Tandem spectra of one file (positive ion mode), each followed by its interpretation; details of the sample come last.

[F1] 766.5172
89.060 999 C4H9O2+
133.086 415 C6H13O3+
87.044 357 C4H7O2+
177.112 109 C8H17O4+
131.070 69 C6H11O3+
117.091 45 C6H13O2+
ID: C35H76NO16+; most likely C35H72O16 as [M+NH4]+. No structure assigned. Likely class: Organooxygen compounds. Eluted at 3.9 min.

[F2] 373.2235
83.086 999 C6H11+
97.101 569 C7H13+
125.096 498 C8H13O+
111.081 415 C7H11O+
175.097 372 C8H15O4+ loss of C11H18O3
373.226 332 precursor
189.112 229 C9H17O4+ loss of C10H16O3
107.086 194 C8H11+
79.055 182 C6H7+
129.091 158 C7H13O2+
157.086 145 C8H13O3+
93.070 129 C7H9+
245.138 119 C12H21O5+ loss of C7H12O2
139.076 110 C8H11O2+
81.070 99 C6H9+
355.214 57 C19H31O6+ loss of H2O
95.086 52 C7H11+
213.112 52 C11H17O4+ loss of C8H16O3
135.081 51 C9H11O+
171.103 51 C9H15O3+
153.091 47 C9H13O2+
ID: Tentative composition C19H33O7+. A better scan would help confirm this. Eluted at 3.9 min.

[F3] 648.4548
89.060 999 C4H9O2+
133.086 439 C6H13O3+
177.112 179 C8H17O4+
87.044 147 C4H7O2+
ID: C30H66NO13+; most likely C30H62O13 as [M+NH4]+. No structure assigned. Likely class: Organooxygen compounds. Eluted at 4.0 min.
Possible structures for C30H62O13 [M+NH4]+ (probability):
- CC(CO)OCC(C)OCC(C)OCC(C)OCC(C)OCC(C)OCCOCCOCCOCCOCCOCCO (in silico), p=10%
- CCCCCCOCCOCCOCCOCCOCCOCCOCCOCCOCCOCCOCCOCCO, p=3%
- other, p=87%

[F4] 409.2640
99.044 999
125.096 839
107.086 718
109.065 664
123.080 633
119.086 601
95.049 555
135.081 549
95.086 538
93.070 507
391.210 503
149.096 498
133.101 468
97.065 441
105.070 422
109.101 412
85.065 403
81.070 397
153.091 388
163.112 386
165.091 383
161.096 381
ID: Low-mass fragments fit 163.112 C11H15O+, 149.096 C10H13O+, 135.081 C9H11O+, 133.101 C10H13+, 125.096 C8H13O+, 123.080 C8H11O+, 119.086 C9H11+, 109.101 C8H13+, 109.065 C7H9O+, 107.086 C8H11+, 105.070 C8H9+, 99.044 C5H7O2+, 97.065 C6H9O+, 95.086 C7H11+, 95.049 C6H7O+, 93.070 C7H9+, 85.065 C5H9O+, 81.070 C6H9+. Candidate ion formulas, none certain: C20H41O6S+, score 0.41; C21H37N4O2S+, score 0.24. Eluted at 3.9 min.

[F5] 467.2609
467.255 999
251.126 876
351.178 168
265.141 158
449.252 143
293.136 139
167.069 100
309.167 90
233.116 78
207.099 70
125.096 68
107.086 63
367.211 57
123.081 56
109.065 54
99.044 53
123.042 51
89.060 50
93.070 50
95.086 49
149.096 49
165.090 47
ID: Low-mass fragments fit 149.096 C10H13O+, 125.096 C8H13O+, 123.081 C8H11O+, 109.065 C7H9O+, 107.086 C8H11+, 99.044 C5H7O2+, 95.086 C7H11+, 93.070 C7H9+, 89.060 C4H9O2+. Candidate ion formulas, none certain: C23H40NaO8+, score 0.39. Eluted at 3.9 min.

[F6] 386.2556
351.218 999 C20H31O5+ loss of H2O + NH3
333.207 525 C20H29O4+ loss of 2 H2O + NH3
99.044 355 C5H7O2+
183.102 326 C10H15O3+
209.117 308 C12H17O3+ loss of C8H19NO3
125.096 276 C8H13O+
315.195 262 C20H27O3+ loss of H9NO3
293.175 258 C17H25O4+ loss of C3H11NO2
101.060 228 C5H9O2+
167.107 217 C10H15O2+
386.257 185 precursor
195.102 183 C11H15O3+ loss of C9H21NO3
189.128 166 C13H17O+ loss of C7H19NO5
93.070 158 C7H9+
123.081 151 C8H11O+
165.092 144 C10H13O2+
275.166 143
149.096 137 C10H13O+
125.060 133 C7H9O2+
251.166 129 C15H23O3+ loss of C5H13NO3
109.065 122 C7H9O+
107.086 119 C8H11+
ID: Tentative composition C20H36NO6+. Eluted at 4.0 min.

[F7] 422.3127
229.144 999 C12H21O4+ loss of C9H23NO3
109.101 514 C8H13+
173.118 300 C9H17O3+
119.086 278 C9H11+
81.070 231 C6H9+
269.177 171
95.050 159 C6H7O+
95.086 158 C7H11+
107.086 143 C8H11+
351.256 135
155.107 135 C9H15O2+
133.102 134 C10H13+
93.070 133 C7H9+
125.097 132 C8H13O+
91.055 132 C7H7+
114.067 130
277.218 127 C18H29O2+ loss of C3H15NO5
227.129 123
87.044 118 C4H7O2+
149.134 116 C11H17+
99.045 116 C5H7O2+
121.102 116 C9H13+
ID: C21H44NO7+; most likely C21H40O7 as [M+NH4]+. No structure assigned. Likely class: Fatty Acyls. Eluted at 4.0 min.

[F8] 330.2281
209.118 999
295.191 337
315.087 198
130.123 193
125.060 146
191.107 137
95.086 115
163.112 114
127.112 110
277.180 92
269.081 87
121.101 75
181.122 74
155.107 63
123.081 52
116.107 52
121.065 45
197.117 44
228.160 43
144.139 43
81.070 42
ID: C17H32NO5+; most likely C17H28O5 as [M+NH4]+. No structure assigned. Some main peaks are unassigned, so the spectrum may be mixed. Eluted at 3.8 min.

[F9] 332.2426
119.086 999 C9H11+
212.165 204 C12H22NO2+ loss of C5H12O3
91.054 136 C7H7+
109.101 90 C8H13+
251.164 74 C15H23O3+ loss of C2H11NO2
213.205 60
133.101 59 C10H13+ loss of C7H21NO5
109.065 52 C7H9O+
212.079 52
173.118 50 C9H17O3+ loss of C8H17NO2
125.060 48 C7H9O2+
233.155 47 C15H21O2+ loss of C2H13NO3
151.112 45 C10H15O+ loss of C7H19NO4
93.070 43 C7H9+
99.044 42 C5H7O2+
95.086 42 C7H11+
ID: Tentative composition C17H34NO5+. A better scan would help confirm this. Eluted at 3.9 min.

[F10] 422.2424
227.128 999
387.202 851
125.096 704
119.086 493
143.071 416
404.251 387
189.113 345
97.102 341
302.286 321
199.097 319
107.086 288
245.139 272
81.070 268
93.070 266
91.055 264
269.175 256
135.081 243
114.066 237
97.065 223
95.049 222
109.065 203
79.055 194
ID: Low-mass fragments fit 143.071 C7H11O3+, 135.081 C9H11O+, 125.096 C8H13O+, 119.086 C9H11+, 114.066 C4H8N3O+, 109.065 C7H9O+, 107.086 C8H11+, 97.102 C7H13+, 97.065 C6H9O+, 95.049 C6H7O+, 93.070 C7H9+, 91.055 C7H7+, 81.070 C6H9+, 79.055 C6H7+. Eluted at 3.9 min.

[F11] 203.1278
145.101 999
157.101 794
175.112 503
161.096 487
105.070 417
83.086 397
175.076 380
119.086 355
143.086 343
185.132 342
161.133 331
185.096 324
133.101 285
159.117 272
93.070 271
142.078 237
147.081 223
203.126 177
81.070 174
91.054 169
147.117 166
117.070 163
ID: Tentative composition C10H19O4+. A better scan would help confirm this. Some main peaks are unassigned, so the spectrum may be mixed. Eluted at 3.9 min.

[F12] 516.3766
133.086 999 C6H13O3+
89.060 692 C4H9O2+
191.128 132 C9H19O4+
87.044 45 C4H7O2+
ID: Tentative composition C24H54NO10+. Likely class: Organooxygen compounds. Eluted at 3.9 min.
Possible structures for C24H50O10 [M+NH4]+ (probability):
- CC(CO)OCC(C)OCC(C)OCC(C)OCC(C)OCC(C)OCCOCCOCCO (in silico), p=15%
- other, p=85%

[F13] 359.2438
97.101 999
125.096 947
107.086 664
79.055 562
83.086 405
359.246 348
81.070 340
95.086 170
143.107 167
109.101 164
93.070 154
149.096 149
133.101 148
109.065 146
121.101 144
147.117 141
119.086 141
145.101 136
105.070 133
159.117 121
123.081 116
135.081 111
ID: Candidate ion formulas, none certain: C19H35O6+, score 0.87. Top candidate: [M+H]+ of C19H34O6. If C19H35O6+: main product ions: 159.117 C12H15+, 149.096 C10H13O+, 147.117 C11H15+, 145.101 C11H13+, 143.107 C8H15O2+, 135.081 C9H11O+, 133.101 C10H13+, 125.096 C8H13O+, 123.081 C8H11O+, 121.101 C9H13+, 119.086 C9H11+, 109.101 C8H13+, 109.065 C7H9O+, 107.086 C8H11+, 105.070 C8H9+, 97.101 C7H13+, 95.086 C7H11+, 93.070 C7H9+, 83.086 C6H11+, 81.070 C6H9+, 79.055 C6H7+. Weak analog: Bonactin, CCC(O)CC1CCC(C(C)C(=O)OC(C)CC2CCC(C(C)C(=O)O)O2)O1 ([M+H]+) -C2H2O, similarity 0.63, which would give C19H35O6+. Eluted at 4.0 min.

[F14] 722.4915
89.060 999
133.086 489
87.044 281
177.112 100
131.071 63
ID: Low-mass fragments fit 133.086 C6H13O3+, 131.071 C6H11O3+, 89.060 C4H9O2+, 87.044 C4H7O2+. Eluted at 3.9 min.

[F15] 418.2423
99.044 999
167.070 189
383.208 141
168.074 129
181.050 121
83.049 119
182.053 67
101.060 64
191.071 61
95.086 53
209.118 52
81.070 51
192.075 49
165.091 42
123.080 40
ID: Low-mass fragments fit 101.060 C5H9O2+, 99.044 C5H7O2+, 95.086 C7H11+, 83.049 C5H7O+, 81.070 C6H9+. Eluted at 3.9 min.

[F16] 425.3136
117.091 999 C6H13O2+
175.133 312 C9H19O3+
115.076 160 C6H11O2+
111.081 116 C7H11O+
233.175 87 C12H25O4+ loss of C9H20O4
99.081 81 C6H11O+
125.096 77 C8H13O+
97.065 65 C6H9O+
107.086 64 C8H11+
81.070 57 C6H9+
123.081 52 C8H11O+
145.101 51 C11H13+
163.112 47 C11H15O+
109.065 46 C7H9O+
121.101 43 C9H13+
101.096 42 C6H13O+
93.070 42 C7H9+
95.086 40 C7H11+
ID: [M+H]+ of C21H44O8; probably PPG (7), CC(O)COC(C)COC(C)COC(C)COC(C)COC(C)COC(C)CO or a near isomer. Likely class: Organooxygen compounds. Eluted at 4.0 min.
Possible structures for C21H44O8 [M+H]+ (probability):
- PPG (7), CC(O)COC(C)COC(C)COC(C)COC(C)COC(C)COC(C)CO, p=42%
- CC(O)C(C)OCC(COC(C)C(C)O)(COC(C)C(C)O)C(O)C(C)C(C)O, p=4%
- OCCCOCCCOCCCOCCCOCCCOCCCOCCCO, p=3%
- other, p=51%

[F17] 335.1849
335.184 999 precursor
277.144 123
123.081 87 C8H11O+
125.096 83 C8H13O+
151.076 74 C9H11O2+ loss of C8H17NaO3
149.096 60 C10H13O+ loss of C7H15NaO4
107.086 53 C8H11+
95.086 51 C7H11+
109.065 50 C7H9O+
259.133 49
167.071 49 C9H11O3+ loss of C8H17NaO2
93.070 48 C7H9+
135.081 47 C9H11O+
133.101 44 C10H13+
99.044 44 C5H7O2+
119.086 42 C9H11+
189.128 42 C13H17O+ loss of C4H11NaO4
317.212 41
147.117 41 C11H15+ loss of C6H13NaO5
85.065 40 C5H9O+
123.044 39 C7H7O2+
105.070 38 C8H9+
ID: Tentative composition C17H28NaO5+. A better scan would help confirm this. Eluted at 3.8 min.

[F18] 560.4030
89.060 999 C4H9O2+
177.112 273 C8H17O4+
133.086 225 C6H13O3+
87.044 72 C4H7O2+
235.154 63 C11H23O5+
131.070 42 C6H11O3+
ID: C26H58NO11+; most likely C26H54O11 as [M+NH4]+. No structure assigned. Likely class: Organooxygen compounds. Eluted at 3.9 min.
Possible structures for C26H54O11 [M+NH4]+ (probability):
- CC(CO)OCC(C)OCC(C)OCC(C)OCC(C)OCC(C)OCCOCCOCCOCCO (in silico), p=12%
- CC(O)COC(C)COC(C)COC(C)COC(C)COC(C)COCCOCCOCCOCCO (in silico), p=4%
- other, p=84%

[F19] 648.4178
89.060 999 C4H9O2+
205.107 670 C9H17O5+
87.044 519 C4H7O2+
133.086 427 C6H13O3+
117.055 248 C5H9O3+
117.091 186 C6H13O2+
161.081 152 C7H13O4+
177.113 122 C8H17O4+
249.134 86 C11H21O6+
129.091 79 C7H13O2+
85.065 74 C5H9O+
131.070 63 C6H11O3+
131.107 61 C7H15O2+
175.097 57 C8H15O4+
103.039 47 C4H7O3+
123.081 45 C8H11O+
101.060 42 C5H9O2+
ID: C29H62NO14+; most likely C29H58O14 as [M+NH4]+. No structure assigned. Likely class: Carboxylic acids and derivatives. A better scan would help confirm this. Eluted at 3.9 min.
Possible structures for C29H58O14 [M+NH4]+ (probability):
- COCCOCCOCCOCCOCCOCCOCCOCCOCCOCCOCCOCC(=O)OC(C)(C)C, p=28%
- COC(=O)CCOCCOCCOCCOCCOCCOCCOCCOCCOCCOCCOCCOC(C)C, p=8%
- other, p=64%

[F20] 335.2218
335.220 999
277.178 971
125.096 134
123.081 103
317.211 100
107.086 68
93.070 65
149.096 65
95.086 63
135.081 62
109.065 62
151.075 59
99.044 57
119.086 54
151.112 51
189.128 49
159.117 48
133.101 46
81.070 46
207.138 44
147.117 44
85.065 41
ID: Neutral losses: H2O to 317.211. Low-mass fragments fit 151.112 C10H15O+, 149.096 C10H13O+, 135.081 C9H11O+, 125.096 C8H13O+, 123.081 C8H11O+, 119.086 C9H11+, 109.065 C7H9O+, 107.086 C8H11+, 99.044 C5H7O2+, 95.086 C7H11+, 93.070 C7H9+. Eluted at 3.9 min.

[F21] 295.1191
167.071 999 C9H11O3+ loss of C6H8O3
295.118 722 precursor
221.118 635 C13H17O3+ loss of C2H2O3
209.118 527 C12H17O3+ loss of C3H2O3
211.060 298 C10H11O5+ loss of C5H8O
125.060 287 C7H9O2+ loss of C8H10O4
153.055 274 C8H9O3+ loss of C7H10O3
155.070 255 C8H11O3+ loss of C7H8O3
95.086 222 C7H11+
183.066 209 C9H11O4+ loss of C6H8O2
191.107 200 C12H15O2+ loss of C3H4O4
81.070 191 C6H9+
179.070 185 C10H11O3+ loss of C5H8O3
107.086 179 C8H11+ loss of C7H8O6
121.101 175 C9H13+ loss of C6H6O6
95.049 174 C6H7O+
127.112 173 C8H15O+ loss of C7H4O5
93.070 166 C7H9+
249.113 165 C14H17O4+ loss of CH2O2
109.065 161 C7H9O+ loss of C8H10O5
163.112 155 C11H15O+ loss of C4H4O5
137.060 150 C8H9O2+ loss of C7H10O4
ID: Tentative composition C15H19O6+. Eluted at 3.9 min.
Possible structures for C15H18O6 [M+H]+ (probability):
- Tutin, C=C(C)C1C2OC(=O)C1C1(O)C3OC3C3(CO3)C1(C)C2O, p=12%
- Corianin, C=C(C)C1C2OC(=O)C1C1(O)C3OC3C3(O)COC2C31C, p=4%
- other, p=84%

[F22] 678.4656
89.060 999 C4H9O2+
133.086 508 C6H13O3+
87.044 249 C4H7O2+
177.112 130 C8H17O4+
131.070 68 C6H11O3+
175.097 45 C8H15O4+
ID: C31H68NO14+; most likely C31H64O14 as [M+NH4]+. No structure assigned. Likely class: Organooxygen compounds. A better scan would help confirm this. Eluted at 3.9 min.

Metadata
Species named by the depositors: Homo sapiens
Mass spectrometer: Q Exactive
Setting: house
Extract: ethanol
Material: surface swab
Study: Homechem LCMS data
Keywords: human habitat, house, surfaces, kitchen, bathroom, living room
